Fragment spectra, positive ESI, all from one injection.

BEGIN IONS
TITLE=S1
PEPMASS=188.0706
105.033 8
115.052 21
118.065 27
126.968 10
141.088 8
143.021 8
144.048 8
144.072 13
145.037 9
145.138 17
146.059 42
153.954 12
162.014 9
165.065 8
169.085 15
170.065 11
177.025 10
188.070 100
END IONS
The ion is C11H10NO2+. Retention time: 53 s.

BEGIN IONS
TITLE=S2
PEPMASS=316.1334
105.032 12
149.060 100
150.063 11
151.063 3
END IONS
Candidate ion formulas, none certain: C13H22N3O4S+ (71% of fragment height). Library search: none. Retention time: 53 s.

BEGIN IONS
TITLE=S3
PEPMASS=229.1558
84.077 6
84.959 9
86.097 43 C5H12N+ loss of C6H9NO3
102.970 6
105.031 10 C2H5N2O3+ loss of C9H16
110.101 6
116.070 89 C5H10NO2+ loss of C6H11NO
117.075 22
149.055 15
164.016 9
186.954 8
187.009 8
188.931 6
195.003 9
196.014 7
215.019 8
217.045 7
229.154 100 precursor
END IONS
Ion C11H21N2O3+, likely [M+H]+ of C11H20N2O3; structure open. Likely class: Carboxylic acids and derivatives. Estimated probability 0.87. Retention time: 57 s.
Structure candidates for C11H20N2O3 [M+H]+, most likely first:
- H-Ile-Pro-OH, CCC(C)C(N)C(=O)N1CCCC1C(=O)O (13%)
- Leucylproline, CC(C)CC(N)C(=O)N1CCCC1C(=O)O (8%)
- other (79%)

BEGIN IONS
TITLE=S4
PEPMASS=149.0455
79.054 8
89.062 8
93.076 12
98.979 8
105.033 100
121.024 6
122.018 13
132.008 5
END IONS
Tentative composition C6H5N4O+. A better scan would help confirm this. Estimated probability 0.69. Retention time: 71 s.

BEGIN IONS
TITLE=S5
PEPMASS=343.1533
105.033 35 C7H5O+
106.037 10
111.041 6
127.020 6
163.074 100 C10H11O2+ loss of C10H12O3
163.966 5
164.078 17
176.023 6
198.859 5
215.022 9
237.974 7
239.144 6 C17H19O+ loss of C3H4O4
258.028 6
282.261 9
290.047 5
304.064 10
331.178 5
334.004 5
END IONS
[M+H]+ of C20H22O5; best candidate, uncertain: Di(propylene glycol) dibenzoate, CC(COCC(C)OC(=O)c1ccccc1)OC(=O)c1ccccc1. A better scan would help confirm this. Estimated probability 0.53. Retention time: 73 s.
Structure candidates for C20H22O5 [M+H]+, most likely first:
- Di(propylene glycol) dibenzoate, CC(COCC(C)OC(=O)c1ccccc1)OC(=O)c1ccccc1 (53%)
- 3-(3-benzoyloxypropoxy)propyl benzoate, O=C(OCCCOCCCOC(=O)c1ccccc1)c1ccccc1 (12%)
- 2-(2-benzoyloxypropoxy)propyl benzoate, CC(COC(=O)c1ccccc1)OCC(C)OC(=O)c1ccccc1 (11%)
- other (24%)

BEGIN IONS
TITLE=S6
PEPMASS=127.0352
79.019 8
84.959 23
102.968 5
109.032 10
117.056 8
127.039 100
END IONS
Reads as inorganic or metal-containing ion. A better scan would help confirm this. Estimated probability 0.69. Retention time: 85 s.

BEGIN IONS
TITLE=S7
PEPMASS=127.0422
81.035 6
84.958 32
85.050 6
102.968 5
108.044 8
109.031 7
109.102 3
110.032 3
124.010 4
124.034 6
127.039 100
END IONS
Reads as inorganic or metal-containing ion. A better scan would help confirm this. Estimated probability 0.62. Retention time: 86 s.

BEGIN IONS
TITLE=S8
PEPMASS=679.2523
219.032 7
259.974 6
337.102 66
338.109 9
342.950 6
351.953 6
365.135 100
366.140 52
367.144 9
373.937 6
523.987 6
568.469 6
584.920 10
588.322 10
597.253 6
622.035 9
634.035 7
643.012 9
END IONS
Tentative composition C35H35N8O5S+. A better scan would help confirm this. Estimated probability 0.53. Retention time: 87 s.
Structure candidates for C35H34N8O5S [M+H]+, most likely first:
- [C-]#[N+]C(=Cc1cc2c(s1)-c1ccc(N(C)CCOC(=O)NCc3ccc(COc4nc(N)nc5nc[nH]c45)cc3)cc1C2(C)C)C(=O)OC (11%)
- COC(=O)C(C#N)=Cc1cc2c(s1)-c1ccc(N(C)CCOC(=O)NCc3ccc(COc4nc(N)nc5nc[nH]c45)cc3)cc1C2(C)C (6%)
- other (83%)

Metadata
Source: Homo sapiens
Instrument: impact
Study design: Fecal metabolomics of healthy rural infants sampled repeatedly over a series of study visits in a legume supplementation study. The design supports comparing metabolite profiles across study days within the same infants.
Sample metadata: time: day 6; clinical group: healthy; material: feces; method: C18 reverse phase, ESI positive, Maxis Impact HD; extract: ethanol-water (9:1)
Project: Malawi Legume Study
